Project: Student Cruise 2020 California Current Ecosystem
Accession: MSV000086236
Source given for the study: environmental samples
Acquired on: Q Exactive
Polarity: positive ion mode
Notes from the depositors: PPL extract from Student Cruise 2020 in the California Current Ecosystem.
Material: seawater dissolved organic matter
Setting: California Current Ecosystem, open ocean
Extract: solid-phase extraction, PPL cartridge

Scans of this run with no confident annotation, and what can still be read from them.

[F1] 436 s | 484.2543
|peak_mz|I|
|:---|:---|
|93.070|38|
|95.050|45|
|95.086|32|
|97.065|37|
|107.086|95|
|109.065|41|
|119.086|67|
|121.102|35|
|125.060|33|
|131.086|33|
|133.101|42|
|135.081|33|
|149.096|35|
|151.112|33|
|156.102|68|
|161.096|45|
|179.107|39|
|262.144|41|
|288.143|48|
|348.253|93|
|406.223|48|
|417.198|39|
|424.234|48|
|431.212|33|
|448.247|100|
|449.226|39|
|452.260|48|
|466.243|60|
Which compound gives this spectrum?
Fragment formulas: 156.102 C8H14NO2+, 119.086 C9H11+, 107.086 C8H11+. Composition C24H38NO9+; not identified further.

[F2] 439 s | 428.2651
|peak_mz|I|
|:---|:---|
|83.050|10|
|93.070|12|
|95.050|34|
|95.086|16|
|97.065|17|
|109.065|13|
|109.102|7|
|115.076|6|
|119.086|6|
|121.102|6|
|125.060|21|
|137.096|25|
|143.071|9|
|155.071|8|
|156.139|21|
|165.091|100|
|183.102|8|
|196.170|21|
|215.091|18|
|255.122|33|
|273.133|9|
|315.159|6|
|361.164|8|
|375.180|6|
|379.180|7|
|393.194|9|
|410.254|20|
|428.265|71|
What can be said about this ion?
Peaks explained: 165.091 C10H13O2+, 95.050 C6H7O+. Tentative composition C22H38NO7+.

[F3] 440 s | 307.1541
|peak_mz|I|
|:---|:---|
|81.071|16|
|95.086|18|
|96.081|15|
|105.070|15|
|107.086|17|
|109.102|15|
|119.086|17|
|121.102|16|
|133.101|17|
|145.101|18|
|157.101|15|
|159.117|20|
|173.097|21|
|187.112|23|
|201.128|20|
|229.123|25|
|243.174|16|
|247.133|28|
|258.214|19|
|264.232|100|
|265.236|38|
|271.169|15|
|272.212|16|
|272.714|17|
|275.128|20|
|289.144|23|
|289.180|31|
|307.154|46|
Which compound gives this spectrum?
Assigned ions: 247.133 C15H19O3+, 229.123 C15H17O2+. Likely formula C17H22O5 ([M+H]+, ion C17H23O5+).

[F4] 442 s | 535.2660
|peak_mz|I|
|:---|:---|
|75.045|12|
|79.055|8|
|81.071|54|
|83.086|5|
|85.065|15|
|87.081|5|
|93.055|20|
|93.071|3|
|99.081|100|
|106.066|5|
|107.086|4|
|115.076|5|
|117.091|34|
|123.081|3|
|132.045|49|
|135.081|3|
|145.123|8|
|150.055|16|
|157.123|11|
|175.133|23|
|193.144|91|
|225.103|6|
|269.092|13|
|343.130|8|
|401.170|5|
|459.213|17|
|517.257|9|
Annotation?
Assigned ions: 193.144 C9H21O4+, 99.081 C6H11O+. Likely formula C27H38N2O9 ([M+H]+, ion C27H39N2O9+).

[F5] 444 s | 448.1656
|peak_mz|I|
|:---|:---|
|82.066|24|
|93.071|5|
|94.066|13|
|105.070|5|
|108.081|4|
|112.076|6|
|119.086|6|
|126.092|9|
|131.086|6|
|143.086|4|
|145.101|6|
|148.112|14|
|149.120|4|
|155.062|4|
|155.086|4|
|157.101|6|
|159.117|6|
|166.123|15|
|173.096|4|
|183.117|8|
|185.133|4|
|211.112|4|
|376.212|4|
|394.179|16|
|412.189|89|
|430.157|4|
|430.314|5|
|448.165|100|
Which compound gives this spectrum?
Ranked ion formulas (unconfirmed): C21H32Cl2NO5+ (score 0.10, explains 96%). Fragments with one fitting formula: 166.123 C10H16NO+, 157.101 C12H13+, 148.112 C10H14N+, 126.092 C7H12NO+, 119.086 C9H11+, 112.076 C6H10NO+, 94.066 C6H8N+, 82.066 C5H8N+.

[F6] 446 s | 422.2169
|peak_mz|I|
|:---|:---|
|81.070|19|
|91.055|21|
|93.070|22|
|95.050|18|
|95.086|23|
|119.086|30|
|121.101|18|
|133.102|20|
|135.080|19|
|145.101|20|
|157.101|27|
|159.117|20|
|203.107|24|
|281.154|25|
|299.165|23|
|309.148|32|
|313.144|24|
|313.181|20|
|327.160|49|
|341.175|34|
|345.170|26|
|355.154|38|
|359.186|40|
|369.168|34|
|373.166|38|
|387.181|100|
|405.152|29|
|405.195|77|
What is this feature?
Likely formula C22H28O7 ([M+NH4]+, ion C22H32NO7+).

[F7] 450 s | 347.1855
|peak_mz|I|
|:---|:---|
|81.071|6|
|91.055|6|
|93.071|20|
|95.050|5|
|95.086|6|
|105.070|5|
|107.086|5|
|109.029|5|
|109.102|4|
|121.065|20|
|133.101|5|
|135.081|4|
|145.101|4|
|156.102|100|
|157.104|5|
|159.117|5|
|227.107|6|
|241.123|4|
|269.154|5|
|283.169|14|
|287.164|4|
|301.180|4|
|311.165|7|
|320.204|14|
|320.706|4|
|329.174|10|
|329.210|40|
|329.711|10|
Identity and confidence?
Fragment formulas: 121.065 C8H9O+, 93.071 C7H9+. Composition C20H27O5+; not identified further. Much of the strong signal is not assigned to this ion.

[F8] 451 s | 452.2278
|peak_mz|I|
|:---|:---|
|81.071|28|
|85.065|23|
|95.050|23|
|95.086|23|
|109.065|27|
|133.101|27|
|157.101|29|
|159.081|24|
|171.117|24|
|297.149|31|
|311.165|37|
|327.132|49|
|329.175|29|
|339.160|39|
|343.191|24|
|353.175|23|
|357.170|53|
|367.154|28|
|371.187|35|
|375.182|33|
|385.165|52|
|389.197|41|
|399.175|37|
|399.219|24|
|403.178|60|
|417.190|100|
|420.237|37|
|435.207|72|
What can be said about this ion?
Main product ions: 403.178 C22H27O7+, 389.197 C22H29O6+, 385.165 C22H25O6+, 357.170 C21H25O5+, 339.160 C21H23O4+, 311.165 C20H23O3+. Composition C23H34NO8+; not identified further.
